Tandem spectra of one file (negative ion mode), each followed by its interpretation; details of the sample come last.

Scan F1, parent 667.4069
* 59.014: 16 = C2H3O2-
* 61.988: 2
* 71.014: 21 = C3H3O2-
* 89.025: 25 = C3H5O3-
* 96.960: 3
* 101.025: 11 = C4H5O3-
* 113.025: 7 = C5H5O3-
* 119.035: 4 = C4H7O4-
* 143.035: 2
* 161.046: 4
* 179.057: 13 = C6H11O6-
* 487.343: 100 = C30H47O5-
* 488.348: 14
Tentative composition C36H59O11-. Energy setting: 27.5.

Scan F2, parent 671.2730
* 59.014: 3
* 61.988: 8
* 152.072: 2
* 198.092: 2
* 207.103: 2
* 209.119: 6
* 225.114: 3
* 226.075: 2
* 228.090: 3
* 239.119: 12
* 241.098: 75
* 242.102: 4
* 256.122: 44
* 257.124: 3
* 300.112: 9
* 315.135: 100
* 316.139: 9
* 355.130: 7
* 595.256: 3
Candidate ion formulas, none certain: C36H39N4O9- (100% of fragment height); C23H47N2O20- (97% of fragment height). Energy setting: 27.5.

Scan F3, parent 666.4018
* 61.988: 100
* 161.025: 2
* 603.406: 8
Candidate ion formulas, none certain: C39H56NO8- (100% of fragment height). Energy setting: 27.5.

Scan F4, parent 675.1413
* 59.014: 4 = C2H3O2-
* 71.014: 3
* 85.030: 6 = C4H5O2-
* 123.009: 4
* 125.025: 5 = C6H5O3-
* 151.004: 4
* 169.014: 15 = C7H5O5-
* 191.056: 100 = C7H11O6-
* 192.059: 3
* 211.025: 3
* 271.046: 3
* 331.067: 33 = C13H15O10-
* 332.071: 2
* 343.067: 31 = C14H15O10-
* 344.070: 2
Tentative composition C27H31O20-. Energy setting: 27.5.

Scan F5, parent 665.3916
* 59.014: 20 = C2H3O2-
* 61.988: 2
* 71.014: 24 = C3H3O2-
* 89.025: 32 = C3H5O3-
* 96.960: 3
* 101.025: 9 = C4H5O3-
* 113.025: 7 = C5H5O3-
* 117.035: 3
* 119.035: 5 = C4H7O4-
* 119.050: 2
* 121.030: 2
* 143.035: 2
* 145.030: 5 = C9H5O2-
* 161.046: 4 = C6H9O5-
* 163.040: 3
* 179.056: 16 = C6H11O6-
* 485.328: 100 = C30H45O5-
* 486.331: 13
C36H57O11-; most likely C36H58O11 as [M-H]-. No structure assigned. Energy setting: 27.5.

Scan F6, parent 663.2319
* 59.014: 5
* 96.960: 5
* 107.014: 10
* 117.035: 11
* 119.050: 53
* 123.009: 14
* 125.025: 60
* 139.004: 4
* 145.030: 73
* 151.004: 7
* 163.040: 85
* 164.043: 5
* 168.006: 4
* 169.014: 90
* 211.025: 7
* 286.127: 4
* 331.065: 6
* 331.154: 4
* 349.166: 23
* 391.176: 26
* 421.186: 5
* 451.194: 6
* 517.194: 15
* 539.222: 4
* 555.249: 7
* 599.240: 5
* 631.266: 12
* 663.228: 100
Low-mass fragments fit 125.025 C6H5O3-, 59.014 C2H3O2-. Energy setting: 27.5.

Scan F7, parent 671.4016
* 61.988: 1
* 71.014: 1
* 85.030: 1
* 149.061: 5 = C9H9O2-
* 150.069: 37 = C9H10O2-•
* 151.074: 1
* 161.097: 1
* 163.076: 11 = C10H11O2-
* 164.085: 6 = C10H12O2-•
* 176.084: 2
* 178.099: 2
* 179.108: 11 = C11H15O2-
* 207.103: 1 = C12H15O3-
* 209.118: 3 = C12H17O3-
* 225.113: 2 = C12H17O4-
* 327.255: 1
* 329.233: 6 = C18H33O5-
* 448.319: 8 = C27H44O5-•
* 449.325: 1
* 462.335: 1
* 463.343: 11 = C28H47O5-
* 464.346: 1
* 490.330: 2
* 491.339: 3 = C29H47O6-
* 508.342: 2
* 509.349: 26 = C29H49O7-
* 510.350: 4
* 671.402: 100 = C35H59O12- precursor
C35H59O12-; most likely C35H60O12 as [M-H]-. No structure assigned. Energy setting: 27.5.

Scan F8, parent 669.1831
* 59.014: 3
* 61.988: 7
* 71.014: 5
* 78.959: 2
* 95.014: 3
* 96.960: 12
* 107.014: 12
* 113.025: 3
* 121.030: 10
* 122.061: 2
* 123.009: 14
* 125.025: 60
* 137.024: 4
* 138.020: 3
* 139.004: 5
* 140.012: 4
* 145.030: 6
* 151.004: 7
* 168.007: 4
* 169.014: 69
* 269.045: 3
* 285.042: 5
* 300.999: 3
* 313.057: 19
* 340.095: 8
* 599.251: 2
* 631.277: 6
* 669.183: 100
Low-mass fragments fit 125.025 C6H5O3-, 71.014 C3H3O2-. Energy setting: 27.5.

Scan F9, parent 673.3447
* 83.050: 4
* 163.113: 3
* 165.128: 2
* 171.103: 2
* 209.118: 100 = C12H17O3-
* 210.122: 6
* 227.129: 13 = C12H19O4-
* 253.093: 5 = C9H17O8-
Tentative composition C33H53O14-. Energy setting: 27.5.

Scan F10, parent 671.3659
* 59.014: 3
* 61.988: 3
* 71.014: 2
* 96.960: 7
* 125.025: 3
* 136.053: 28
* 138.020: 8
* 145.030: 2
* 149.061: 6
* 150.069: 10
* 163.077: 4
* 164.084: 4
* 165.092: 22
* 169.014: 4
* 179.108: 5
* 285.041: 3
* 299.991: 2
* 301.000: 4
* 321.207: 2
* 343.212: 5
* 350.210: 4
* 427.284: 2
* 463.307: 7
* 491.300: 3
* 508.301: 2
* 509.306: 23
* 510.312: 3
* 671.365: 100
Low-mass fragments fit 165.092 C10H13O2-, 138.020 C6H4NO3-, 125.025 C6H5O3-, 71.014 C3H3O2-, 59.014 C2H3O2-. Energy setting: 27.5.

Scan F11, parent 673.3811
* 59.014: 2 = C2H3O2-
* 61.988: 4
* 71.014: 2 = C3H3O2-
* 96.960: 8
* 107.014: 2
* 123.009: 2
* 125.025: 7 = C6H5O3-
* 136.053: 34 = C8H8O2-•
* 137.024: 2 = C7H5O3-
* 145.030: 2 = C9H5O2-
* 149.061: 6 = C9H9O2-
* 150.069: 11 = C9H10O2-•
* 163.076: 7 = C10H11O2-
* 164.085: 4 = C10H12O2-•
* 165.092: 29 = C10H13O2-
* 169.015: 8 = C7H5O5-
* 179.108: 5 = C11H15O2-
* 209.118: 4
* 300.998: 2
* 345.227: 5
* 450.299: 2
* 465.323: 11 = C27H45O6-
* 493.314: 4
* 510.366: 7
* 511.329: 22 = C28H47O8-
* 512.332: 2
* 641.224: 1
* 673.381: 100 = C34H57O13- precursor
Tentative composition C34H57O13-. Energy setting: 27.5.

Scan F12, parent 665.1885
* 59.014: 6 = C2H3O2-
* 61.988: 11
* 71.014: 7 = C3H3O2-
* 96.960: 11
* 101.024: 5 = C4H5O3-
* 109.030: 4
* 117.035: 6 = C8H5O-
* 121.030: 5 = C7H5O2-
* 123.045: 4
* 125.025: 5 = C6H5O3-
* 125.097: 8 = C8H13O-
* 133.030: 31 = C8H5O2-
* 135.046: 19 = C8H7O2-
* 137.025: 5 = C7H5O3-
* 145.030: 17 = C9H5O2-
* 161.025: 100 = C9H5O3-
* 169.015: 8 = C7H5O5-
* 176.048: 10 = C10H8O3-•
* 179.035: 12 = C9H7O4-
* 187.098: 4 = C9H15O4-
* 209.118: 4 = C12H17O3-
* 221.046: 4 = C11H9O5-
* 307.082: 9 = C15H15O7-
* 323.077: 48 = C15H15O8-
* 341.103: 28 = C19H17O6-
* 503.328: 11
* 633.316: 9
* 665.187: 30 = C34H33O14- precursor
Tentative composition C34H33O14-. Energy setting: 27.5.

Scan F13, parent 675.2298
* 59.014: 8 = C2H3O2-
* 61.988: 6
* 71.014: 6 = C3H3O2-
* 88.988: 4 = C2HO4-
* 96.960: 14
* 107.014: 9
* 111.009: 5 = C5H3O3-
* 123.009: 14
* 125.025: 29 = C6H5O3-
* 133.029: 12 = C8H5O2-
* 138.020: 14
* 139.004: 5
* 140.011: 5
* 150.032: 5
* 151.004: 12
* 165.056: 7 = C9H9O3-
* 168.007: 5
* 169.014: 34 = C7H5O5-
* 175.040: 5 = C10H7O3-
* 183.140: 5 = C11H19O2-
* 227.129: 15 = C12H19O4-
* 285.041: 100 = C15H9O6-
* 286.044: 8
* 299.991: 6
* 300.999: 21
* 361.129: 6 = C19H21O7-
* 477.116: 4
* 675.233: 11 = C33H39O15- precursor
C33H39O15-; most likely C33H40O15 as [M-H]-. No structure assigned. Energy setting: 27.5.

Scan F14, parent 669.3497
* 59.014: 4 = C2H3O2-
* 71.014: 3
* 83.050: 5 = C5H7O-
* 89.025: 2
* 101.025: 2
* 163.113: 3
* 165.129: 2
* 171.103: 2
* 195.140: 5 = C12H19O2-
* 205.124: 5 = C13H17O2-
* 209.119: 100 = C12H17O3-
* 210.122: 5
* 223.134: 54 = C13H19O3-
* 224.138: 3
* 227.129: 14 = C12H19O4-
* 235.083: 2
* 253.093: 8 = C9H17O8-
* 445.210: 2
* 457.335: 2
* 459.225: 4
* 471.355: 2
Tentative composition C34H53O13-. Energy setting: 27.5.

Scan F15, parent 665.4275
* 59.014: 19 = C2H3O2-
* 61.988: 2
* 71.014: 23 = C3H3O2-
* 89.025: 30 = C3H5O3-
* 97.066: 5 = C6H9O-
* 101.024: 13 = C4H5O3-
* 113.025: 5 = C5H5O3-
* 119.035: 5 = C4H7O4-
* 131.035: 3
* 143.035: 3
* 161.045: 4
* 179.056: 15 = C6H11O6-
* 389.284: 2
* 391.301: 3
* 405.316: 7
* 407.331: 10
* 439.320: 2
* 441.337: 8 = C29H45O3-
* 451.322: 36
* 452.326: 3
* 453.338: 100 = C30H45O3-
* 454.341: 14
* 471.348: 3
* 485.364: 64 = C31H49O4-
* 486.369: 10
* 497.327: 7
* 567.370: 6 = C35H51O6- (C2H10O4 lost)
Tentative composition C37H61O10-. Energy setting: 27.5.

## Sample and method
Organism listed for the study: Punica granatum
Acquired on: Q Exactive
Study: Reference metabolome of Punica granatum, several tissues, redundant spectra removed
